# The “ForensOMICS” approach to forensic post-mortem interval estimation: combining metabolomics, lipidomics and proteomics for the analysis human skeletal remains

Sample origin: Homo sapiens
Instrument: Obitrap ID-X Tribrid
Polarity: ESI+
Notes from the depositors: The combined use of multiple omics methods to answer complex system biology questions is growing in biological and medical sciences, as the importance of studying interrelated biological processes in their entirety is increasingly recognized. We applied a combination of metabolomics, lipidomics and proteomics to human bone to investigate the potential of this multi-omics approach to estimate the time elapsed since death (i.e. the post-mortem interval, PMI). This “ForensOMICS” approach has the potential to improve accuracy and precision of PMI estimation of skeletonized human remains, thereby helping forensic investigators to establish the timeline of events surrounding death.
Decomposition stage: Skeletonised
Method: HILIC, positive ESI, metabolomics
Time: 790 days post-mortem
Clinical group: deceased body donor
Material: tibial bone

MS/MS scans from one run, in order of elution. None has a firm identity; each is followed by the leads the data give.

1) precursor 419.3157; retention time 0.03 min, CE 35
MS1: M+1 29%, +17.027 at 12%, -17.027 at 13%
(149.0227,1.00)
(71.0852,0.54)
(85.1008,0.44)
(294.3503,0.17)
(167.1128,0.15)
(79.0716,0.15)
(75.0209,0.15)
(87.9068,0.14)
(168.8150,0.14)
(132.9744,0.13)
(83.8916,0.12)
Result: C26H43O4+; most likely C26H42O4 as [M+H]+. No structure assigned. Class: Benzene and substituted derivatives. This scan alone may not settle the call. Confidence 0.73.
Peak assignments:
  71.0852: C5H11+
  85.1008: C6H13+
  149.0227: C8H5O3+
Ranked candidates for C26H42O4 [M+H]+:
  0.30 Diisononyl phthalate, CC(C)CCCCCCOC(=O)c1ccccc1C(=O)OCCCCCCC(C)C
  0.11 Maxacalcitol, C=C1C(=CC=C2CCCC3(C)C2CCC3C(C)OCCC(C)(C)O)CC(O)CC1O
  0.06 Octyl decyl phthalate, CCCCCCCCCCOC(=O)c1ccccc1C(=O)OCCCCCCCC
  0.05 Dinonyl phthalate, CCCCCCCCCOC(=O)c1ccccc1C(=O)OCCCCCCCCC
  0.48 not listed

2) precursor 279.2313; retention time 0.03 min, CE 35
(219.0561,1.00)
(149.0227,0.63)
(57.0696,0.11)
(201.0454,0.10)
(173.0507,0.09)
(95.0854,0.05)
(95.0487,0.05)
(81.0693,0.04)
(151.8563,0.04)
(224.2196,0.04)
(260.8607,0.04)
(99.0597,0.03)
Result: Ion formula C18H31O2+; adduct and structure open. Another ion of the same compound would help confirm this. Much of the strong signal is not assigned to this ion. The spectrum may be mixed.

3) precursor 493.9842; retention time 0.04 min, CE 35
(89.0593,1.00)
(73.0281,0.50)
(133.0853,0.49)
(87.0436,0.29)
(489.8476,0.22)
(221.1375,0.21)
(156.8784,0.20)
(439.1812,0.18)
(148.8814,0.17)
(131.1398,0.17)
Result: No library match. No formula scored well. The spectrum may be mixed.

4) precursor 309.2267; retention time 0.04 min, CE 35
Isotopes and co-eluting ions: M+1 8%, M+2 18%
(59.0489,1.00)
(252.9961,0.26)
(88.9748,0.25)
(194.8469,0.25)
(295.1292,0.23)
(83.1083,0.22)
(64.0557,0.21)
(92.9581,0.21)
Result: [M+H]+ of C15H32O6; best candidate, uncertain: PPG (5), CC(O)COC(C)COC(C)COC(C)COC(C)CO. Much of the strong signal is not assigned to this ion.

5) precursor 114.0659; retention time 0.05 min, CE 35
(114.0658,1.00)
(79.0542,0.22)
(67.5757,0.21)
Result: Tentative composition C4H8N3O+. This scan alone may not settle the call.

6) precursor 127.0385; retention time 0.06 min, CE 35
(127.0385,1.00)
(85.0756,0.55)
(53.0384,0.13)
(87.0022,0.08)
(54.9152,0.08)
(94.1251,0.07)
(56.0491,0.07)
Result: Tentative composition C6H7O3+. This scan alone may not settle the call. The spectrum may be mixed.

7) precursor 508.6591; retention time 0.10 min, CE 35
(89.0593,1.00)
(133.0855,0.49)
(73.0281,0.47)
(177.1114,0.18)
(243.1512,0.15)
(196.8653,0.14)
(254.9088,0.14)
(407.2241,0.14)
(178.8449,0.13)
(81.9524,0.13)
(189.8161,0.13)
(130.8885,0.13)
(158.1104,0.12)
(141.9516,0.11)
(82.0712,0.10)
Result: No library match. No formula scored well. The spectrum may be mixed.

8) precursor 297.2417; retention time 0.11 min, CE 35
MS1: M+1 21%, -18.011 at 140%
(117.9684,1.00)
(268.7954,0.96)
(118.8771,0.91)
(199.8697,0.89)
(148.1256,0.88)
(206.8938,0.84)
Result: Tentative composition C18H33O3+. This scan alone may not settle the call. Much of the strong signal is not assigned to this ion.

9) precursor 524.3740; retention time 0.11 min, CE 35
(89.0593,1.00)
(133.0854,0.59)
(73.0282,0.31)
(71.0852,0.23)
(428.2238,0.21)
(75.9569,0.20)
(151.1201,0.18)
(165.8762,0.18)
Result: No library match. No formula scored well. The spectrum may be mixed.

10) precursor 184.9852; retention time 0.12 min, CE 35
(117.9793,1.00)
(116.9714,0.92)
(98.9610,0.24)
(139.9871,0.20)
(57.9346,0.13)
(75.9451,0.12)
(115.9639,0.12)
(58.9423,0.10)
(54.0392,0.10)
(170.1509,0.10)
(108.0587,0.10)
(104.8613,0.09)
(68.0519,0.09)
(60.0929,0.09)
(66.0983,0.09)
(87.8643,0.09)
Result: Reads as inorganic or metal-containing ion. Confidence 0.80.

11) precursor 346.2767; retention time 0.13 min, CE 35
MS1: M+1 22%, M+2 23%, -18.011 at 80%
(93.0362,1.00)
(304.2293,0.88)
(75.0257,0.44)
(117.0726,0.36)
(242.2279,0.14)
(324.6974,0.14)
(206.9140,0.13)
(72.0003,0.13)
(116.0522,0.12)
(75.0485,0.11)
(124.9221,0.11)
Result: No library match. Formula candidates: C19H40NO2S+ (62% of fragment height). Neutral losses: C3H6 to 304.2293.

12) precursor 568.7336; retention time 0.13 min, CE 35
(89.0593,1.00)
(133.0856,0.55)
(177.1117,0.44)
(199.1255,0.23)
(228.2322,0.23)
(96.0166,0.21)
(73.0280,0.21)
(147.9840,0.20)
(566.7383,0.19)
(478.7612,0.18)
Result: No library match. No formula scored well. The spectrum may be mixed.

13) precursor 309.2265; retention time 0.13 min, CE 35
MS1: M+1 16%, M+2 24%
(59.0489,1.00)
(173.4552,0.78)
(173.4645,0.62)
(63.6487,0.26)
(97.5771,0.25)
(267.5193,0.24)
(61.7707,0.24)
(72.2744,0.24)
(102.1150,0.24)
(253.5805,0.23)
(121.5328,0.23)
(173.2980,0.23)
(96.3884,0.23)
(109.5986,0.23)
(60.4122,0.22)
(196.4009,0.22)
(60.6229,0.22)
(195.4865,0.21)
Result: Tentative composition C15H33O6+. This scan alone may not settle the call. Much of the strong signal is not assigned to this ion.

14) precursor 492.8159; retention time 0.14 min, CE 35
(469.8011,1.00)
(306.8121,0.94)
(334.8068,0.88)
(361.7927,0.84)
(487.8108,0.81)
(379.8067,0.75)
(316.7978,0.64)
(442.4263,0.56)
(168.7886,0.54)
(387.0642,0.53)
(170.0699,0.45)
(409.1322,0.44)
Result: Reads as inorganic or metal-containing ion. Confidence 0.65.

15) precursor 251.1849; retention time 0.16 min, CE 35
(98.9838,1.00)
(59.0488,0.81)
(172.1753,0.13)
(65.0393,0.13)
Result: Ion formula C12H27O5+; adduct and structure open. This scan alone may not settle the call. Much of the strong signal is not assigned to this ion. The spectrum may be mixed.

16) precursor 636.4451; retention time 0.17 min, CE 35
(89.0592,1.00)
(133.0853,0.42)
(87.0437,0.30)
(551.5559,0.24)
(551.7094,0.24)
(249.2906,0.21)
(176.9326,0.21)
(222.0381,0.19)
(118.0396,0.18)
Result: Tentative composition C36H62NO8+. This scan alone may not settle the call. Confidence 0.69.
Peak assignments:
  87.0437: C4H7O2+
  222.0381: C10H8NO5+

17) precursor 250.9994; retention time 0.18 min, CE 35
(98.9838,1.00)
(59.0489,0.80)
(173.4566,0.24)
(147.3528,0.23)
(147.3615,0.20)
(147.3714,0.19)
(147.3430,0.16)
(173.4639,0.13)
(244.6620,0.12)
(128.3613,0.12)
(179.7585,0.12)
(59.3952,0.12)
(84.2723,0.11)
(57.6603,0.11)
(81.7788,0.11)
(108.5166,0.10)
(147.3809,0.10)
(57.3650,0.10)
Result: Tentative composition C6H14Cl2O4P+. Much of the strong signal is not assigned to this ion. The spectrum may be mixed.

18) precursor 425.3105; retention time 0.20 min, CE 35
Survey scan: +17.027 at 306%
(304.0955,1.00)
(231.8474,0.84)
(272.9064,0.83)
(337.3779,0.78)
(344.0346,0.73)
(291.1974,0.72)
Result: Tentative composition C21H45O8+. This scan alone may not settle the call. Much of the strong signal is not assigned to this ion.

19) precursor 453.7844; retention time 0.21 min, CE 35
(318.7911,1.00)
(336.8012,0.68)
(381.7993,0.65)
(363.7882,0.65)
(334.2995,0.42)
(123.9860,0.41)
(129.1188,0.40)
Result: Reads as inorganic or metal-containing ion. Confidence 0.65. The spectrum may be mixed.
